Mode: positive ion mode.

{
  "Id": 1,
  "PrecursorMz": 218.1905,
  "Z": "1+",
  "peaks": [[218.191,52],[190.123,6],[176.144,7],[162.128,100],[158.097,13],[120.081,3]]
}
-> Low-mass fragments fit 162.128 C11H16N+. No confident formula. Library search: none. RT = 10.4 min

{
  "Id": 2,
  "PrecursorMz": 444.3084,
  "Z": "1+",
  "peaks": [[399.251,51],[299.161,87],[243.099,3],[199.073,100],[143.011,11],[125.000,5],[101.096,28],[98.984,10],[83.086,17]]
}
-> Low-mass fragments fit 101.096 C6H13O+, 83.086 C6H11+. No confident formula. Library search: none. RT = 10.5 min

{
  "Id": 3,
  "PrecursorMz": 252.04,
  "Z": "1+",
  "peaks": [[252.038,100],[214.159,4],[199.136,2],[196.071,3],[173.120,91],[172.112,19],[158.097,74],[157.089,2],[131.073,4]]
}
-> No confident formula. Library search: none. RT = 10.5 min

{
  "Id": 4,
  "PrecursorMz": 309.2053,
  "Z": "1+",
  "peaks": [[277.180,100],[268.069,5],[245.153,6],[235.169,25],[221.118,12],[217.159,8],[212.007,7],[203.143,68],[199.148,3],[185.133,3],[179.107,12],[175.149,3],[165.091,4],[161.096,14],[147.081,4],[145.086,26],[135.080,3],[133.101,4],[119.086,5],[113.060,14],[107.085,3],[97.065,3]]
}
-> Low-mass fragments fit 145.086 C7H13O3+, 113.060 C6H9O2+. No confident formula. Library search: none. RT = 10.5 min

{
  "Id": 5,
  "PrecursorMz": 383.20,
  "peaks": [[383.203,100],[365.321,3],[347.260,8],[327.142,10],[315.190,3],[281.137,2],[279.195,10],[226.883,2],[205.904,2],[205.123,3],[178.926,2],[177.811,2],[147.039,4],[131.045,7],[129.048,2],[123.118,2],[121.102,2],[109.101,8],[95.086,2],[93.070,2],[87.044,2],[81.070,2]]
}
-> Low-mass fragments fit 121.102 C9H13+, 109.101 C8H13+, 95.086 C7H11+, 93.070 C7H9+, 87.044 C4H7O2+, 81.070 C6H9+. No confident formula. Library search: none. RT = 10.6 min

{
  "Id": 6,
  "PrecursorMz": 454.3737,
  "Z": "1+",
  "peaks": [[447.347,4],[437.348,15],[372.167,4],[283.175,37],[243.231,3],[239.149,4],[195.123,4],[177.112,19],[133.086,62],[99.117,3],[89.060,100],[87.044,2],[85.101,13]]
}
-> Low-mass fragments fit 133.086 C6H13O3+, 89.060 C4H9O2+, 85.101 C6H13+. Commonly read as 133.086 (polyethylene glycol unit), 89.060 (polyethylene glycol unit), though other structures fit. No confident formula. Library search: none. RT = 10.6 min

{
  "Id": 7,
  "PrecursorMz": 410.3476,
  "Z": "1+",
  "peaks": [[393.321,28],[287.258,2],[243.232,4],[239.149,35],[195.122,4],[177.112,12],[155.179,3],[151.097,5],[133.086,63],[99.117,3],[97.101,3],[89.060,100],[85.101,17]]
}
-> Low-mass fragments fit 133.086 C6H13O3+, 89.060 C4H9O2+, 85.101 C6H13+. Commonly read as 133.086 (polyethylene glycol unit), 89.060 (polyethylene glycol unit), though other structures fit. No confident formula. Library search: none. RT = 10.6 min

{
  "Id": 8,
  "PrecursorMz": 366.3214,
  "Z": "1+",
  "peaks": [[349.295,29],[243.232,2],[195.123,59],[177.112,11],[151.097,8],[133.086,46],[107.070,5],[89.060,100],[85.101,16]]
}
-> Low-mass fragments fit 151.097 C6H15O4+, 133.086 C6H13O3+, 107.070 C4H11O3+, 89.060 C4H9O2+, 85.101 C6H13+. Commonly read as 133.086 (polyethylene glycol unit), 89.060 (polyethylene glycol unit), though other structures fit. No confident formula. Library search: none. RT = 10.6 min

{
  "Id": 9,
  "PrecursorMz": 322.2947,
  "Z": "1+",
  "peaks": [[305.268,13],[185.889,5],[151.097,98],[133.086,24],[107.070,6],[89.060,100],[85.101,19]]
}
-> Low-mass fragments fit 151.097 C6H15O4+, 107.070 C4H11O3+, 89.060 C4H9O2+, 85.101 C6H13+. Commonly read as 89.060 (polyethylene glycol unit), though other structures fit. No confident formula. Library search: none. RT = 10.7 min

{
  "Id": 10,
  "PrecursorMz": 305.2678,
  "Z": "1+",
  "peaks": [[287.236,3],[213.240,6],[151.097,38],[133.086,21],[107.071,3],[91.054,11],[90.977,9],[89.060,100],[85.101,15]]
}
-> Low-mass fragments fit 151.097 C6H15O4+, 91.054 C7H7+, 89.060 C4H9O2+, 85.101 C6H13+. Commonly read as 89.060 (polyethylene glycol unit), though other structures fit. No confident formula. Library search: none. RT = 10.7 min

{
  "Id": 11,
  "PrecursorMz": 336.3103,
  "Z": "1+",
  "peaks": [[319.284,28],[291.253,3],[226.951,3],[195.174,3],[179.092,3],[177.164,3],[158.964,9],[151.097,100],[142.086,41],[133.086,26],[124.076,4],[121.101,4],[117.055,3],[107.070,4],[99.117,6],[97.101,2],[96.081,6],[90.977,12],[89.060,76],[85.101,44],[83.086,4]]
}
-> Low-mass fragments fit 133.086 C6H13O3+, 99.117 C7H15+, 96.081 C6H10N+, 89.060 C4H9O2+, 85.101 C6H13+. Commonly read as 133.086 (polyethylene glycol unit), 89.060 (polyethylene glycol unit), though other structures fit. No confident formula. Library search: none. RT = 10.7 min

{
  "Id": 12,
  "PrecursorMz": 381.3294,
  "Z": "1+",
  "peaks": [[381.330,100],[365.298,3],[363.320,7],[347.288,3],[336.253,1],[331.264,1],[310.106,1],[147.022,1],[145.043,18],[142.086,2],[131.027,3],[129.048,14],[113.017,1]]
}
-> Low-mass fragments fit 142.086 C7H12NO2+. No confident formula. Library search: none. RT = 10.7 min

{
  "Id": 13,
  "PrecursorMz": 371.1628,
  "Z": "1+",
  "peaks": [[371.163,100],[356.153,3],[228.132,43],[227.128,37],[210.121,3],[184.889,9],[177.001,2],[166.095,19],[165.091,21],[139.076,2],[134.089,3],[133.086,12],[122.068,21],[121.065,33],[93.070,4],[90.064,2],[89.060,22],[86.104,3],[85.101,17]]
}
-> Likely siloxane background ion. This scan alone may not settle the call. RT = 10.7 min

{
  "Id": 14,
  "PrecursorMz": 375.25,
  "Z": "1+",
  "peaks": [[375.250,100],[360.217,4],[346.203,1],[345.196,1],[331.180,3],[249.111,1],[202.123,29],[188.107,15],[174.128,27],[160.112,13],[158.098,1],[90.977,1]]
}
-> Low-mass fragments fit 174.128 C12H16N+, 160.112 C11H14N+. No confident formula. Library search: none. RT = 10.7 min

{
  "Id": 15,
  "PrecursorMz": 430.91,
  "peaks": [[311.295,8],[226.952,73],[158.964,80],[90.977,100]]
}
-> Likely inorganic or metal-containing ion. RT = 10.8 min

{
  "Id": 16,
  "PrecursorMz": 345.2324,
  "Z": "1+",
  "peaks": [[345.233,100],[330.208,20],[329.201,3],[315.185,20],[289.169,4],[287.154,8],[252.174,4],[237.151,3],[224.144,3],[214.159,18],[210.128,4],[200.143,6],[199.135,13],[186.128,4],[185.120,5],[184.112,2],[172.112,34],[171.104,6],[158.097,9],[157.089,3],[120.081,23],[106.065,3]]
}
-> Low-mass fragments fit 172.112 C12H14N+, 158.097 C11H12N+, 120.081 C8H10N+, 106.065 C7H8N+. Commonly read as 120.081 (phenylalanine immonium), though other structures fit. No confident formula. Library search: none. RT = 10.8 min

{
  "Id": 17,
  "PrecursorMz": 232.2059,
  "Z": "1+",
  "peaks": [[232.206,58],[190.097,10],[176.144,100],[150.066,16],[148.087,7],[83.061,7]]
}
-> No confident formula. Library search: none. RT = 10.8 min

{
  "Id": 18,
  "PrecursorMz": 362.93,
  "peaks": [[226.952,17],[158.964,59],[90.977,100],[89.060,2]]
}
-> Likely salt cluster ion: C2H9O10SNa6+. RT = 10.8 min

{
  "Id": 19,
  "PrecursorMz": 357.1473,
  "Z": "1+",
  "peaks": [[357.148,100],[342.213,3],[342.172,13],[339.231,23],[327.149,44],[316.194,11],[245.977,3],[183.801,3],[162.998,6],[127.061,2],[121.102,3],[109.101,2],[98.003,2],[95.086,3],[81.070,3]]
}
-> Low-mass fragments fit 121.102 C9H13+, 109.101 C8H13+, 95.086 C7H11+, 81.070 C6H9+. No confident formula. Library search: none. RT = 10.8 min

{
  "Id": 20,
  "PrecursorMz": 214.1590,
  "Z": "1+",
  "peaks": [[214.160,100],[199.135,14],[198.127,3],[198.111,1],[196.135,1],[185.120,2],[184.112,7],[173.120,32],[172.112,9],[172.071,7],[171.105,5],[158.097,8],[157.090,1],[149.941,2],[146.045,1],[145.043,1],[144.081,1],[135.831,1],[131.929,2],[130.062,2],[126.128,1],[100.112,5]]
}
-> Low-mass fragments fit 172.112 C12H14N+, 158.097 C11H12N+. No confident formula. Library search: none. RT = 10.8 min

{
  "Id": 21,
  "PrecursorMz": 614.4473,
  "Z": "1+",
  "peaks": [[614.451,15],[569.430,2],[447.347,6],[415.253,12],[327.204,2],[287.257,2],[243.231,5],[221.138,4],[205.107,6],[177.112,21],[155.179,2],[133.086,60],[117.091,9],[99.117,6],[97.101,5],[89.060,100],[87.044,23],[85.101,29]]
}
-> Low-mass fragments fit 133.086 C6H13O3+, 117.091 C6H13O2+, 99.117 C7H15+, 97.101 C7H13+, 89.060 C4H9O2+, 87.044 C4H7O2+, 85.101 C6H13+. Commonly read as 133.086 (polyethylene glycol unit), 89.060 (polyethylene glycol unit), though other structures fit. No confident formula. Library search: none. RT = 10.9 min

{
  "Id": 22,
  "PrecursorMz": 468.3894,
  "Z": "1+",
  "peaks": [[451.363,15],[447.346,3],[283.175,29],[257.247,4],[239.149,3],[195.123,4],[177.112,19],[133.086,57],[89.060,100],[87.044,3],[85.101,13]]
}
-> Low-mass fragments fit 133.086 C6H13O3+, 89.060 C4H9O2+, 85.101 C6H13+. Commonly read as 133.086 (polyethylene glycol unit), 89.060 (polyethylene glycol unit), though other structures fit. No confident formula. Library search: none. RT = 10.9 min

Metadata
Source given for the study: environmental samples
Mass spectrometer: Q Exactive
Material: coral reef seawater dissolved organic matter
Extract: PPL solid phase extraction
Setting: coral reef
Data set: Coral Reef DOM - HRAMP
Keywords: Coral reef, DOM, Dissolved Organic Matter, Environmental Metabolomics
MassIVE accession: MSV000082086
